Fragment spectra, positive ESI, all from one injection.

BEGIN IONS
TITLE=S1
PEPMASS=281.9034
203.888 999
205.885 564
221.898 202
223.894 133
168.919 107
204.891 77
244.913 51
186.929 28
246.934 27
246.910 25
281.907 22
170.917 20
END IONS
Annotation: Reads as inorganic or metal-containing ion. Confidence 0.80. RT 274 s.

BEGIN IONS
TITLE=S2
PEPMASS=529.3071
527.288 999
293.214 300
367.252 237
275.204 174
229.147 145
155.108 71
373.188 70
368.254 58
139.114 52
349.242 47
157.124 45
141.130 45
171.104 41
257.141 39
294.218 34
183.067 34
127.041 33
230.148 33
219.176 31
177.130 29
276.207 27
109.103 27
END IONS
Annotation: Formula candidates: C27H45O10+ (93% of fragment height); C28H41N4O6+ (97% of fragment height). Top candidate: [M+H]+ of C27H44O10. If C27H45O10+: peaks explained: 373.188 C18H29O8+, 367.252 C21H35O5+, 349.242 C21H33O4+, 293.214 C18H29O3+, 275.204 C18H27O2+, 229.147 C12H21O4+, 171.104 C9H15O3+, 157.124 C9H17O2+, 141.130 C9H17O+, 139.114 C9H15O+. Losses from the precursor: C6H10O5 to 367.252. RT 794 s.

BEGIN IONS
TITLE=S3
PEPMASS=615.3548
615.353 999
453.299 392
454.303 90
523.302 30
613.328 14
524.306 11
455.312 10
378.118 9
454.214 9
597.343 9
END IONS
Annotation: Formula candidates: C30H51N2O11+ (94% of fragment height). Losses from the precursor: C6H10O5 to 453.299. RT 579 s.

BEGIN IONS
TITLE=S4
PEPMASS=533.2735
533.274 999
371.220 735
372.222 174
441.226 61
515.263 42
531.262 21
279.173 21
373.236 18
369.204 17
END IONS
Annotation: Formula candidates: C24H41N2O11+ (93% of fragment height); C28H41N2O6S+ (93% of fragment height). Losses from the precursor: C6H10O5 to 371.220. RT 175 s.

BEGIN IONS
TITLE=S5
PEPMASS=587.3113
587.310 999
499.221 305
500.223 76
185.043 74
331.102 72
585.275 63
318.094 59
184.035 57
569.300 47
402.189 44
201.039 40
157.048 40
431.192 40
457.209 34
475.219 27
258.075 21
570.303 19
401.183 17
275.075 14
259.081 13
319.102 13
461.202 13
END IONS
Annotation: Formula candidates: C27H48NaO12+ (94% of fragment height). Losses from the precursor: H2O to 569.300. RT 775 s.

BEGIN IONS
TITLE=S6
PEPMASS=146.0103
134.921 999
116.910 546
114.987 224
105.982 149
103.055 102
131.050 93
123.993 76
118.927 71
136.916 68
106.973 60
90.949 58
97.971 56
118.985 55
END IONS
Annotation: Reads as inorganic or metal-containing ion. Confidence 0.80. RT 376 s.

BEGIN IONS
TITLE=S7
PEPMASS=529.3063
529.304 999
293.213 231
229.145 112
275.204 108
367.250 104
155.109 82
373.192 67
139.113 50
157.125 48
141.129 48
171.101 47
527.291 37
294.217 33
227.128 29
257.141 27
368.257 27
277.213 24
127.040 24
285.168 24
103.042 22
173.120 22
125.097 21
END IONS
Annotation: Losses from the precursor: C6H10O5 to 367.250. Fragments with one fitting formula: 157.125 C9H17O2+. RT 763 s.

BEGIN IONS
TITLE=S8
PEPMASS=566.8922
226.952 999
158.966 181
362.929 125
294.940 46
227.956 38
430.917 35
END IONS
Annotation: Reads as inorganic or metal-containing ion. Confidence 0.80. RT 131 s.

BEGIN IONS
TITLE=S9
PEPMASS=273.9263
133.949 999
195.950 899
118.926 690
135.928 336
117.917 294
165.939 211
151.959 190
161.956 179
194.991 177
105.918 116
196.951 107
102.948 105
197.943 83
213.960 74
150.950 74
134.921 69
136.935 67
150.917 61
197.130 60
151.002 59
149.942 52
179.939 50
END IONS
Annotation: Reads as inorganic or metal-containing ion. Confidence 0.80. RT 314 s.

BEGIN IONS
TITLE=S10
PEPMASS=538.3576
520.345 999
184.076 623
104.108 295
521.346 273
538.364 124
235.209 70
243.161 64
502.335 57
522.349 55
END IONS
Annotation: Likely the lipid LPC 18:1;O (C26H52NO8P, [M+H]+). Confidence 0.87. RT 790 s.
Assigned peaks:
104.108 = C5H14NO+
235.209 = C16H27O+
243.161 = C13H23O4+
502.335 = C26H49NO6P+ loss of 2 H2O
520.345 = C26H51NO7P+ loss of H2O

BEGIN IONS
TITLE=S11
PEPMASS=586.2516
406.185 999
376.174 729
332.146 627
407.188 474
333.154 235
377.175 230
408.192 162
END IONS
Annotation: Formula candidates: C27H40NO13+ (100% of fragment height). Losses from the precursor: C6H12O6 to 406.185. RT 815 s.

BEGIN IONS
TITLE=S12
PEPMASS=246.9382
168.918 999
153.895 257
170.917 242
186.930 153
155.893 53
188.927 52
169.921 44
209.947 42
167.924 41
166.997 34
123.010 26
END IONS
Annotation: Reads as inorganic or metal-containing ion. Confidence 0.80. RT 270 s.

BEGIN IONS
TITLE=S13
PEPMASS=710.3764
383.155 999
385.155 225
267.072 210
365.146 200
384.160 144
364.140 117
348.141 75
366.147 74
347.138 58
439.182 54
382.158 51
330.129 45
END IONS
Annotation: Formula candidates: C36H56NO13+ (100% of fragment height); C43H52NO8+ (100% of fragment height). RT 674 s.

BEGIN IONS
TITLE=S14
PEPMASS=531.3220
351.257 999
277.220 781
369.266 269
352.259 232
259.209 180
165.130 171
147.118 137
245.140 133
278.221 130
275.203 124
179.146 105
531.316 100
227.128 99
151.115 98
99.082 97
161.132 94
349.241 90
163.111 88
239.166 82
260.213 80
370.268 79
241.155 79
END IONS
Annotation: Losses from the precursor: C6H10O5 to 369.266, C6H12O6 to 351.257. Fragments with one fitting formula: 165.130 C11H17O+. RT 712 s.

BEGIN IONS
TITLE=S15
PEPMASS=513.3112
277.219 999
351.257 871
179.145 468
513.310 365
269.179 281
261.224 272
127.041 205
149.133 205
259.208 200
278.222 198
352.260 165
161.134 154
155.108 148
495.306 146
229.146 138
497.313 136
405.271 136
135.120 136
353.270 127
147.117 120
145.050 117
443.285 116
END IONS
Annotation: Losses from the precursor: C6H10O5 to 351.257. RT 851 s.

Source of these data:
Organism or sample type: Nostoc calcicola
MS platform: impact
Preparation in this study: Cyanobacterial extracts fractionated by activity-guided chromatography; bioactive fractions analysed by LC-HRMS/MS (Bruker impact QTOF) and GNPS dereplication.
Run details: fraction: BB2
Dataset: Fractionation of strain 142 and 5
Repository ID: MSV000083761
